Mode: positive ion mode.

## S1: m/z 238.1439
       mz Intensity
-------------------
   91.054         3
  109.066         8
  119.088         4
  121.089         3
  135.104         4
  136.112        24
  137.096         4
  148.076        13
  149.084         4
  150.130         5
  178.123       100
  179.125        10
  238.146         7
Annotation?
Likely formula C13H19NO3 ([M+H]+, ion C13H20NO3+). Retention 4.9 min.
Peak formulas, by exact mass: m/z 109.066 C7H9O+ (loss of C6H11NO2) | m/z 136.112 C9H14N+ (loss of C4H6O3) | m/z 148.076 C9H10NO+ (loss of C4H10O2) | m/z 178.123 C11H16NO+ (loss of C2H4O2) | m/z 238.146 C13H20NO3+ (precursor)

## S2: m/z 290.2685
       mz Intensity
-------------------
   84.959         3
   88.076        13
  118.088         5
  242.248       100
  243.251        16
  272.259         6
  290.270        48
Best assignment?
Likely formula C16H35NO3 ([M+H]+, ion C16H36NO3+). Class: Organonitrogen compounds. Retention 5.2 min.
Peak formulas, by exact mass: m/z 88.076 C4H10NO+ | m/z 242.248 C15H32NO+ (loss of CH4O2) | m/z 272.259 C16H34NO2+ (loss of H2O) | m/z 290.270 C16H36NO3+ (precursor)
Structure candidates for C16H35NO3 [M+H]+, most likely first: N,N-bis(2-hydroxyethyl)dodecan-1-amine oxide, CCCCCCCCCCCC[N+]([O-])(CCO)CCO, p=0.46 | something else, p=0.54

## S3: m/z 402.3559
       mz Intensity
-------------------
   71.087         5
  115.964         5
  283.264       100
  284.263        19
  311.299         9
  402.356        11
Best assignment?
The ion is C23H48NO4+. A better scan would help confirm this. Retention 6.7 min.
Peak formulas, by exact mass: m/z 283.264 C18H35O2+ (loss of C5H13NO2) | m/z 402.356 C23H48NO4+ (precursor)

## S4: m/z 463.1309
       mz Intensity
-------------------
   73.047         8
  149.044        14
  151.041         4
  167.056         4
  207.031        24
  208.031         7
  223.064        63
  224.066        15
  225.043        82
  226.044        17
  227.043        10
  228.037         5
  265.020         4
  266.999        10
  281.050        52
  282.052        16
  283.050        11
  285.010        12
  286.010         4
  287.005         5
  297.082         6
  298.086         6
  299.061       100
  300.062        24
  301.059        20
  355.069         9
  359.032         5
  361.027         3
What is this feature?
Formula: undetermined. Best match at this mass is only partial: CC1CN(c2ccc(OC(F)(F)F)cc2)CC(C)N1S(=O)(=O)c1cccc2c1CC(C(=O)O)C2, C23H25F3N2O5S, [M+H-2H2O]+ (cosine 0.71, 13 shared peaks). Retention 7.7 min.

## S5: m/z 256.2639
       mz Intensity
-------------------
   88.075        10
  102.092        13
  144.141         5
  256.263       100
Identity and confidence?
Likely formula C16H33NO ([M+H]+, ion C16H34NO+). Retention 7.8 min.
Peak formulas, by exact mass: m/z 88.075 C4H10NO+ (loss of C12H24) | m/z 102.092 C5H12NO+ (loss of C11H22) | m/z 256.263 C16H34NO+ (precursor)
Structure candidates for C16H33NO [M+H]+, most likely first: N-methylpentadecanamide, CCCCCCCCCCCCCCC(=O)NC, p=0.07 | N,N-dimethyltetradecanamide, CCCCCCCCCCCCCC(=O)N(C)C, p=0.04 | N-undecylpentanamide, CCCCCCCCCCCNC(=O)CCCC, p=0.03 | something else, p=0.86

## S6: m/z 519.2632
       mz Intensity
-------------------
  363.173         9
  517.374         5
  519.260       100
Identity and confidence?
Tentative composition C32H36N2NaO3+. This ion alone may not settle the call. Retention 8.3 min.

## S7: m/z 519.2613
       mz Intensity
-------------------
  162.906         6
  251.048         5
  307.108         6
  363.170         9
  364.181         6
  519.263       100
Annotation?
Tentative composition C32H36N2NaO3+. This ion alone may not settle the call. Retention 8.3 min.

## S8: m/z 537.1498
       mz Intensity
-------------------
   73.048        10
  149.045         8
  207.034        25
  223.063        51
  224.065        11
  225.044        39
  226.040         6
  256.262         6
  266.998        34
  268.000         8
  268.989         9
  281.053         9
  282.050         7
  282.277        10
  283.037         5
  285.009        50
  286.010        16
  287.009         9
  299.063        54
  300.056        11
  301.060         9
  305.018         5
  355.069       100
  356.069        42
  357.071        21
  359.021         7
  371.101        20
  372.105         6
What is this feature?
Reads as siloxane background ion. Retention 8.4 min.

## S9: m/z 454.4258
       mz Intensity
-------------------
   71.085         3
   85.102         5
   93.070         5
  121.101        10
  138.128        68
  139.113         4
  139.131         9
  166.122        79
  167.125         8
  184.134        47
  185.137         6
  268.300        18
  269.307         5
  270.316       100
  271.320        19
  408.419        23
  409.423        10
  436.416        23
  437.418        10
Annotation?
[M+H]+ of C28H55NO3; a weak lead is 10-(octadecylamino)-10-oxodecanoic acid, CCCCCCCCCCCCCCCCCCNC(=O)CCCCCCCCC(=O)O or something close to it. Class: Fatty Acyls. Retention 9.2 min.
Peak formulas, by exact mass: m/z 85.102 C6H13+ | m/z 93.070 C7H9+ | m/z 121.101 C9H13+ | m/z 138.128 C9H16N+ | m/z 166.122 C10H16NO+ | m/z 184.134 C10H18NO2+ | m/z 268.300 C18H38N+ (loss of C10H18O3) | m/z 270.316 C18H40N+ (loss of C10H16O3) | m/z 408.419 C27H54NO+ (loss of CH2O2) | m/z 436.416 C28H54NO2+ (loss of H2O)
Structure candidates for C28H55NO3 [M+H]+, most likely first: 10-(octadecylamino)-10-oxodecanoic acid, CCCCCCCCCCCCCCCCCCNC(=O)CCCCCCCCC(=O)O, p=0.69 | something else, p=0.31

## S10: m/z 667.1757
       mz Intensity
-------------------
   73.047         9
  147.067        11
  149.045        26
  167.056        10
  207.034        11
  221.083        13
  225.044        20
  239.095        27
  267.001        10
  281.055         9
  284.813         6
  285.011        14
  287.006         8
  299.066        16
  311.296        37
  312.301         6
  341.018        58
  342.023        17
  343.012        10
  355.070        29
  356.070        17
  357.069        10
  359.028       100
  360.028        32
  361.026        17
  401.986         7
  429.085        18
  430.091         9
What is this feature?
Reads as siloxane background ion. Retention 9.5 min.

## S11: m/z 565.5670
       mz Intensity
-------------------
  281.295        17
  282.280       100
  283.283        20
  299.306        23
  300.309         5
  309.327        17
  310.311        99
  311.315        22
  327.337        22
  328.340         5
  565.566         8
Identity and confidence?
Likely N-[2-(hexadecanoylamino)ethyl]octadecanamide, CCCCCCCCCCCCCCCCCC(=O)NCCNC(=O)CCCCCCCCCCCCCCC or a close isomer (C36H72N2O2, [M+H]+). Class: Fatty Acyls. Retention 9.8 min.
Peak formulas, by exact mass: m/z 281.295 C18H37N2+ | m/z 282.280 C18H36NO+ | m/z 299.306 C18H39N2O+ | m/z 309.327 C20H41N2+ | m/z 310.311 C20H40NO+ | m/z 327.337 C20H43N2O+ | m/z 565.566 C36H73N2O2+ (precursor)
Structure candidates for C36H72N2O2 [M+H]+, most likely first: N-[2-(hexadecanoylamino)ethyl]octadecanamide, CCCCCCCCCCCCCCCCCC(=O)NCCNC(=O)CCCCCCCCCCCCCCC, p=0.73 | something else, p=0.27

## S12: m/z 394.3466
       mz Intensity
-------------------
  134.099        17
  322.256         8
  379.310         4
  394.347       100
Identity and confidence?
The ion is C28H44N+. A better scan would help confirm this. Retention 9.9 min.

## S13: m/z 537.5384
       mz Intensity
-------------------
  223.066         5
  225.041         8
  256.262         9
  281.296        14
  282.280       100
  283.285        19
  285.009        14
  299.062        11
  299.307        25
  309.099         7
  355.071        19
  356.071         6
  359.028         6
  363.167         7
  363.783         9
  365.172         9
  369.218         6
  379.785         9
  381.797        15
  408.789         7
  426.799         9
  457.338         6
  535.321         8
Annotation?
Tentative composition C34H69N2O2+. A better scan would help confirm this. Retention 10.1 min.
Peak formulas, by exact mass: m/z 281.296 C18H37N2+ | m/z 282.280 C18H36NO+ | m/z 299.307 C18H39N2O+
Structure candidates for C34H68N2O2 [M+H]+, most likely first: N-[2-(hexadecanoylamino)ethyl]hexadecanamide, CCCCCCCCCCCCCCCC(=O)NCCNC(=O)CCCCCCCCCCCCCCC, p=0.35 | 2-hexyl-N-[2-(2-hexyldecanoylamino)ethyl]decanamide, CCCCCCCCC(CCCCCC)C(=O)NCCNC(=O)C(CCCCCC)CCCCCCCC, p=0.04 | something else, p=0.61

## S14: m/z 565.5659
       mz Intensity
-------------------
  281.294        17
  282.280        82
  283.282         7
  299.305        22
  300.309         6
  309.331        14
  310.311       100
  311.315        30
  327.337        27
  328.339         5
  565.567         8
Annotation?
Likely N-[2-(hexadecanoylamino)ethyl]octadecanamide, CCCCCCCCCCCCCCCCCC(=O)NCCNC(=O)CCCCCCCCCCCCCCC or a close isomer (C36H72N2O2, [M+H]+). Class: Fatty Acyls. Retention 10.4 min.
Peak formulas, by exact mass: m/z 281.294 C18H37N2+ | m/z 282.280 C18H36NO+ | m/z 299.305 C18H39N2O+ | m/z 310.311 C20H40NO+ | m/z 327.337 C20H43N2O+ | m/z 565.567 C36H73N2O2+ (precursor)
Structure candidates for C36H72N2O2 [M+H]+, most likely first: N-[2-(hexadecanoylamino)ethyl]octadecanamide, CCCCCCCCCCCCCCCCCC(=O)NCCNC(=O)CCCCCCCCCCCCCCC, p=0.73 | something else, p=0.27

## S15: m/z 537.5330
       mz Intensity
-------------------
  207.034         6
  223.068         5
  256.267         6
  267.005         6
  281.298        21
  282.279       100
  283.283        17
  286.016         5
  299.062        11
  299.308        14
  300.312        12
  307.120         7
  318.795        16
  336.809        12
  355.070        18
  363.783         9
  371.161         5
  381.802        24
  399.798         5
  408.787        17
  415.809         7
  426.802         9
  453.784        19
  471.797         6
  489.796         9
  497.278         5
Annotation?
[M+H]+ of C34H68N2O2; a weak lead is N-[2-(hexadecanoylamino)ethyl]hexadecanamide, CCCCCCCCCCCCCCCC(=O)NCCNC(=O)CCCCCCCCCCCCCCC or something close to it. Retention 10.4 min.

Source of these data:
Acquired on: maXis
This injection: run type: blank
Data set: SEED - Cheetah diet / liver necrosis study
Tags: cheetah, liver, diet, food, fecal
